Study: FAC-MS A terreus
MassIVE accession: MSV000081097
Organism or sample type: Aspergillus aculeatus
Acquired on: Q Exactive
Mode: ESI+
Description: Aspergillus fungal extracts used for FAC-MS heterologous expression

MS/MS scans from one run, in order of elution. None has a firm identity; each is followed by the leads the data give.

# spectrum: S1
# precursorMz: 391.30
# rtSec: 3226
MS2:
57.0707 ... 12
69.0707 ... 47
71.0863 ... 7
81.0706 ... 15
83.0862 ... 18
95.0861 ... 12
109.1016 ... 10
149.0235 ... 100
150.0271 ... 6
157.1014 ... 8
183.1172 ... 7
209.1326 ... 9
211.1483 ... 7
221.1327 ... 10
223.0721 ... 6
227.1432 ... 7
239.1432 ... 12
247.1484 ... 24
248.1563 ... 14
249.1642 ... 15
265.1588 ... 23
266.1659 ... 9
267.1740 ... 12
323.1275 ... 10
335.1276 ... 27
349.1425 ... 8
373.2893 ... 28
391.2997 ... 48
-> Fragments with one fitting formula: 157.1014 C12H13+, 109.1016 C8H13+, 95.0861 C7H11+, 83.0862 C6H11+, 81.0706 C6H9+, 71.0863 C5H11+, 69.0707 C5H9+, 57.0707 C4H9+.

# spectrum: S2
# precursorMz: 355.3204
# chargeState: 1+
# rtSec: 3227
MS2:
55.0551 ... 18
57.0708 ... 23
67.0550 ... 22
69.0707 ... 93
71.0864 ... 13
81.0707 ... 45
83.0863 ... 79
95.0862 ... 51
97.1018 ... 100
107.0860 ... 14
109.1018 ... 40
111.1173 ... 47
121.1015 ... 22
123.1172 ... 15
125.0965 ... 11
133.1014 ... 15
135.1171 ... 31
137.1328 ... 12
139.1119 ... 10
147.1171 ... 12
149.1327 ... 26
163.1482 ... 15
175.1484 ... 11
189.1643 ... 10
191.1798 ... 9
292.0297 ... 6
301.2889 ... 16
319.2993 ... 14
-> Fragments with one fitting formula: 147.1171 C11H15+, 137.1328 C10H17+, 133.1014 C10H13+, 125.0965 C8H13O+, 123.1172 C9H15+, 121.1015 C9H13+, 111.1173 C8H15+, 109.1018 C8H13+, 107.0860 C8H11+, 97.1018 C7H13+, 95.0862 C7H11+, 83.0863 C6H11+, 81.0707 C6H9+, 71.0864 C5H11+, 69.0707 C5H9+, 67.0550 C5H7+, 57.0708 C4H9+, 55.0551 C4H7+.

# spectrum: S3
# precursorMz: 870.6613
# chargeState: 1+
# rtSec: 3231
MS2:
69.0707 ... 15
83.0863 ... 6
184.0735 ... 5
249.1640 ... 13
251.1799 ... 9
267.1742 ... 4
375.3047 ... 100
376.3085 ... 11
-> Fragments with one fitting formula: 83.0863 C6H11+, 69.0707 C5H9+.

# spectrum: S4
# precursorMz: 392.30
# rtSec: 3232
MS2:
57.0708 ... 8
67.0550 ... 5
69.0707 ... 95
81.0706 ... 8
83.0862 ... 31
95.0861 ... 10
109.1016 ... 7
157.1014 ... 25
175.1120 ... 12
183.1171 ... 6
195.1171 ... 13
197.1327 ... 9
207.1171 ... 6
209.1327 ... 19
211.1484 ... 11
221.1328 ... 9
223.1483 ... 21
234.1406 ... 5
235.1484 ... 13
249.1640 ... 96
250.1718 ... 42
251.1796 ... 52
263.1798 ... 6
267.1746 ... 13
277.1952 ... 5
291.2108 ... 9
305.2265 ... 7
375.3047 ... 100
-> Fragments with one fitting formula: 157.1014 C12H13+, 109.1016 C8H13+, 95.0861 C7H11+, 83.0862 C6H11+, 81.0706 C6H9+, 69.0707 C5H9+, 57.0708 C4H9+.

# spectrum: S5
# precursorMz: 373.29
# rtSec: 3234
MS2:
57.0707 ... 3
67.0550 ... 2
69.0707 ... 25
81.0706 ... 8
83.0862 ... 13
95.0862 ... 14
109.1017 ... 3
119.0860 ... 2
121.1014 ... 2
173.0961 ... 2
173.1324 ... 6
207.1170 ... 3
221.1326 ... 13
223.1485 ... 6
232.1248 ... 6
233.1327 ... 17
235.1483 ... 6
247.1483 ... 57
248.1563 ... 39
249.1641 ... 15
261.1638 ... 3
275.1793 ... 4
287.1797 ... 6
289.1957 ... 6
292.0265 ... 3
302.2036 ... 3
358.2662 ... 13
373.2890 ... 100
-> Fragments with one fitting formula: 95.0862 C7H11+, 83.0862 C6H11+, 81.0706 C6H9+, 69.0707 C5H9+.

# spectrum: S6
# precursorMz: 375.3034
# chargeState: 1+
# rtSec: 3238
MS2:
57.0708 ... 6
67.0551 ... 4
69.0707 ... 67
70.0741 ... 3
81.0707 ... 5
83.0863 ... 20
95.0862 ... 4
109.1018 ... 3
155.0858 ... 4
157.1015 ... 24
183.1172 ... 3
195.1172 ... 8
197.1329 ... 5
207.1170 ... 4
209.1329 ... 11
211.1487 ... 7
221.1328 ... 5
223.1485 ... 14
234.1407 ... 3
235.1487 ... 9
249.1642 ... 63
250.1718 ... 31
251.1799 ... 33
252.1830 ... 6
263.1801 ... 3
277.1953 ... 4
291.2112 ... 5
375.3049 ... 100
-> Fragments with one fitting formula: 157.1015 C12H13+, 155.0858 C12H11+, 95.0862 C7H11+, 83.0863 C6H11+, 81.0707 C6H9+, 69.0707 C5H9+, 67.0551 C5H7+, 57.0708 C4H9+.

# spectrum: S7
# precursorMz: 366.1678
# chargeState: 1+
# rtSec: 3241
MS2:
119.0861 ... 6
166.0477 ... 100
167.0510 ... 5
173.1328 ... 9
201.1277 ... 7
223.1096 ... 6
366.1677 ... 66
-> Fragments with one fitting formula: 173.1328 C13H17+, 119.0861 C9H11+.

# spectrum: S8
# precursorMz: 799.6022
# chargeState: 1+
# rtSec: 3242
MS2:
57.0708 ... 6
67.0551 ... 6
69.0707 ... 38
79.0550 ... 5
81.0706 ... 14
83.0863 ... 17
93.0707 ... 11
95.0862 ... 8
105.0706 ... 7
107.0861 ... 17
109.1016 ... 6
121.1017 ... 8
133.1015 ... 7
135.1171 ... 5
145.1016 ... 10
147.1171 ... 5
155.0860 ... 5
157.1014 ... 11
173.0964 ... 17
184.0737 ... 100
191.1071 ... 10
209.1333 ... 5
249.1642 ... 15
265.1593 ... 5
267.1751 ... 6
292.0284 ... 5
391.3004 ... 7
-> Fragments with one fitting formula: 157.1014 C12H13+, 155.0860 C12H11+, 145.1016 C11H13+, 133.1015 C10H13+, 121.1017 C9H13+, 109.1016 C8H13+, 107.0861 C8H11+, 105.0706 C8H9+, 95.0862 C7H11+, 93.0707 C7H9+, 83.0863 C6H11+, 81.0706 C6H9+, 79.0550 C6H7+, 69.0707 C5H9+, 67.0551 C5H7+, 57.0708 C4H9+.

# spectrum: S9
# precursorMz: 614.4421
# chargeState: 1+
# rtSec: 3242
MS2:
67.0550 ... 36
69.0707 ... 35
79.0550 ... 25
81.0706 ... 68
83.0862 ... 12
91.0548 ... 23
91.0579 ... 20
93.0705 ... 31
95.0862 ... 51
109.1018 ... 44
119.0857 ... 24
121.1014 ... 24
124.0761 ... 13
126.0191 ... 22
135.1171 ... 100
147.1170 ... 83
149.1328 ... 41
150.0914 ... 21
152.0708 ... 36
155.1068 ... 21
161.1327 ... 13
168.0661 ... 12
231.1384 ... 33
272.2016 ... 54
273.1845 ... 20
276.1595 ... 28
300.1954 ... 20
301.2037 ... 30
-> Fragments with one fitting formula: 168.0661 C8H10NO3+, 161.1327 C12H17+, 147.1170 C11H15+, 126.0191 C5H4NO3+, 124.0761 C7H10NO+, 121.1014 C9H13+, 119.0857 C9H11+, 109.1018 C8H13+, 95.0862 C7H11+, 93.0705 C7H9+, 91.0548 C7H7+, 83.0862 C6H11+, 81.0706 C6H9+, 79.0550 C6H7+, 69.0707 C5H9+, 67.0550 C5H7+. Often a marker: 91.0548 (benzyl or tropylium); isomers are possible.

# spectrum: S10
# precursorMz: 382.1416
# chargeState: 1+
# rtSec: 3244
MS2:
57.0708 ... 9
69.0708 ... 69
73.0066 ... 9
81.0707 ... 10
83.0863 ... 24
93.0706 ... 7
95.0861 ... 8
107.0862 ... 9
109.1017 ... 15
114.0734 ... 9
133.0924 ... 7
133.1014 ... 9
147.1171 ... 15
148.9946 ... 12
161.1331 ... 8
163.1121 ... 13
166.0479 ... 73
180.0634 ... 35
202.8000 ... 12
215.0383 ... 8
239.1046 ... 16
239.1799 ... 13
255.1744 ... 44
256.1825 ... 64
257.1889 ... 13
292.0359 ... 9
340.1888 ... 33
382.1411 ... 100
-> Fragments with one fitting formula: 161.1331 C12H17+, 147.1171 C11H15+, 133.1014 C10H13+, 109.1017 C8H13+, 107.0862 C8H11+, 95.0861 C7H11+, 93.0706 C7H9+, 83.0863 C6H11+, 81.0707 C6H9+, 69.0708 C5H9+, 57.0708 C4H9+.

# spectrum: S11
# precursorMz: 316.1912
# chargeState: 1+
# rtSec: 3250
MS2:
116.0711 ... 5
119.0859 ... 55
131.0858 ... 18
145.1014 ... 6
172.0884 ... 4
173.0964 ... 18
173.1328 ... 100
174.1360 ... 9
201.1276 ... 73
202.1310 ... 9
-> Fragments with one fitting formula: 173.1328 C13H17+, 145.1014 C11H13+, 131.0858 C10H11+, 119.0859 C9H11+.

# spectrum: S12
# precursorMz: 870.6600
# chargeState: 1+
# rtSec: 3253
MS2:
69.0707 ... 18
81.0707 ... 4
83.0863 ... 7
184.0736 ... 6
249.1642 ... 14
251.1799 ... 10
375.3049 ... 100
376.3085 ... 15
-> Fragments with one fitting formula: 83.0863 C6H11+, 69.0707 C5H9+.

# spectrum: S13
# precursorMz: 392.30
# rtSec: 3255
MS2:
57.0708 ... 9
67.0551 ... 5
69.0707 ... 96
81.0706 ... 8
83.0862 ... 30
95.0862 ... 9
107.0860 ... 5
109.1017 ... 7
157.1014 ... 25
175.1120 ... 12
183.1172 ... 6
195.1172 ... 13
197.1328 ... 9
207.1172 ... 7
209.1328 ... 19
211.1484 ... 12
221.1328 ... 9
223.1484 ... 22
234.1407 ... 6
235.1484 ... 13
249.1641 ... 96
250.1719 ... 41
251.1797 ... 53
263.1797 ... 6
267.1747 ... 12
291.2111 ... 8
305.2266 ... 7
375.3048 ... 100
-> Fragments with one fitting formula: 157.1014 C12H13+, 109.1017 C8H13+, 107.0860 C8H11+, 95.0862 C7H11+, 83.0862 C6H11+, 81.0706 C6H9+, 69.0707 C5H9+, 67.0551 C5H7+, 57.0708 C4H9+.

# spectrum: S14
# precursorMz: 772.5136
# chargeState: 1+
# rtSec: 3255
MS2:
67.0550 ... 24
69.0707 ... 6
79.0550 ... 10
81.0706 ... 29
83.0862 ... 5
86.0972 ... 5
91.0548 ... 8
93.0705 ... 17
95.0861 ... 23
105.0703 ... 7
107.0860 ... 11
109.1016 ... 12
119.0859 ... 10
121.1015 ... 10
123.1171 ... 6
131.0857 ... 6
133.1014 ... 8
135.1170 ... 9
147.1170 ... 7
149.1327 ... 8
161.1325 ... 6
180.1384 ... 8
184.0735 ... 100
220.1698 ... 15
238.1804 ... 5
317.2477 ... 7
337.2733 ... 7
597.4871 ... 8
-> Fragments with one fitting formula: 161.1325 C12H17+, 147.1170 C11H15+, 133.1014 C10H13+, 131.0857 C10H11+, 123.1171 C9H15+, 121.1015 C9H13+, 119.0859 C9H11+, 109.1016 C8H13+, 107.0860 C8H11+, 105.0703 C8H9+, 95.0861 C7H11+, 93.0705 C7H9+, 91.0548 C7H7+, 86.0972 C5H12N+, 83.0862 C6H11+, 81.0706 C6H9+, 79.0550 C6H7+, 69.0707 C5H9+, 67.0550 C5H7+.

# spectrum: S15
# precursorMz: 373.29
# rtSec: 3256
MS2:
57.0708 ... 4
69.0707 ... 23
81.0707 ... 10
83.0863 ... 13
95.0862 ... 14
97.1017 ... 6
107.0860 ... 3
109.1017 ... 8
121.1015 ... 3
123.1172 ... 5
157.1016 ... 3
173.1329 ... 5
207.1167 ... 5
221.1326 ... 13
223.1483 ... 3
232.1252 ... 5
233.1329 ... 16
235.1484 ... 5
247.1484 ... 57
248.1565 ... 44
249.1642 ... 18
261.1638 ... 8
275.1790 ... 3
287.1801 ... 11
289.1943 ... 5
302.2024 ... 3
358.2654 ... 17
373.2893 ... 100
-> Fragments with one fitting formula: 173.1329 C13H17+, 123.1172 C9H15+, 109.1017 C8H13+, 97.1017 C7H13+, 95.0862 C7H11+, 83.0863 C6H11+, 81.0707 C6H9+, 69.0707 C5H9+, 57.0708 C4H9+.

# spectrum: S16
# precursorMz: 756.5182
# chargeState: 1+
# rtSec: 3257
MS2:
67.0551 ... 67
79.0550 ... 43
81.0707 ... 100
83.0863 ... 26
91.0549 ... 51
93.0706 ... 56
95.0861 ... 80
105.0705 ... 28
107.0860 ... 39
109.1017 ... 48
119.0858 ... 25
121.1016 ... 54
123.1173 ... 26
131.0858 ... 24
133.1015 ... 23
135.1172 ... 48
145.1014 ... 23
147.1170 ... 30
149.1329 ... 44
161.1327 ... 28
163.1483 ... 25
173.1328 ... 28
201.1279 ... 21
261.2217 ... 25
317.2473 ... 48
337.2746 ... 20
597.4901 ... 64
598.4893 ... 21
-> Fragments with one fitting formula: 173.1328 C13H17+, 163.1483 C12H19+, 161.1327 C12H17+, 147.1170 C11H15+, 145.1014 C11H13+, 133.1015 C10H13+, 131.0858 C10H11+, 123.1173 C9H15+, 121.1016 C9H13+, 119.0858 C9H11+, 109.1017 C8H13+, 107.0860 C8H11+, 105.0705 C8H9+, 95.0861 C7H11+, 93.0706 C7H9+, 91.0549 C7H7+, 83.0863 C6H11+, 81.0707 C6H9+, 79.0550 C6H7+, 67.0551 C5H7+. Often a marker: 91.0549 (benzyl or tropylium); isomers are possible.

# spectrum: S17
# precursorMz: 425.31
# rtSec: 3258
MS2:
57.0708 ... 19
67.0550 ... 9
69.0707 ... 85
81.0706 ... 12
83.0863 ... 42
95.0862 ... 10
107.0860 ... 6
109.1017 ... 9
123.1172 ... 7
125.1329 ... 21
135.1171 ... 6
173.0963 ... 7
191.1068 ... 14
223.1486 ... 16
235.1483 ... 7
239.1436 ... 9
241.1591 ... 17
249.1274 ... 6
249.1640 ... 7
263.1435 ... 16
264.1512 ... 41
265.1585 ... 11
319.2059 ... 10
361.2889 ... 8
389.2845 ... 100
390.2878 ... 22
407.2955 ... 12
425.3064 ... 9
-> Fragments with one fitting formula: 125.1329 C9H17+, 123.1172 C9H15+, 109.1017 C8H13+, 107.0860 C8H11+, 95.0862 C7H11+, 83.0863 C6H11+, 81.0706 C6H9+, 69.0707 C5H9+, 67.0550 C5H7+, 57.0708 C4H9+.

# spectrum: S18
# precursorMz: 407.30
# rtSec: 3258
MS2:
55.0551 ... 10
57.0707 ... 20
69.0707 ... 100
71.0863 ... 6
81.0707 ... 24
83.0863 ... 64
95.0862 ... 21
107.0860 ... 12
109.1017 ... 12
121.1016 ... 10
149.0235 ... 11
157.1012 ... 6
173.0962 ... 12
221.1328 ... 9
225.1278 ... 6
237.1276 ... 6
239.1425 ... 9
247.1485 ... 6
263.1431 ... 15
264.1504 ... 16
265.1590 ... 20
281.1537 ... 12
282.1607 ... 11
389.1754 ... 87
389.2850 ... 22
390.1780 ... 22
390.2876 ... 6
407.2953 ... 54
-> Fragments with one fitting formula: 157.1012 C12H13+, 121.1016 C9H13+, 109.1017 C8H13+, 107.0860 C8H11+, 95.0862 C7H11+, 83.0863 C6H11+, 81.0707 C6H9+, 71.0863 C5H11+, 69.0707 C5H9+, 57.0707 C4H9+, 55.0551 C4H7+.

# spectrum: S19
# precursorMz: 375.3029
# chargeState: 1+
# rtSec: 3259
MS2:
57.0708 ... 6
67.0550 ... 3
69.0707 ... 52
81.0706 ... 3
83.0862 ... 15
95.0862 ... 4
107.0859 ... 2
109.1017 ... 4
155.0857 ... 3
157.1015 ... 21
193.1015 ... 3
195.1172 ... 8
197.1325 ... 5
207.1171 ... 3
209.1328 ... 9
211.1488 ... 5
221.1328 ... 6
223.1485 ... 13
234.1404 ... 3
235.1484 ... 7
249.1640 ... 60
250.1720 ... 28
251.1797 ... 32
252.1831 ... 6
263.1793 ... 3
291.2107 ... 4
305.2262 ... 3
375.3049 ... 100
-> Fragments with one fitting formula: 157.1015 C12H13+, 109.1017 C8H13+, 95.0862 C7H11+, 83.0862 C6H11+, 69.0707 C5H9+, 57.0708 C4H9+.
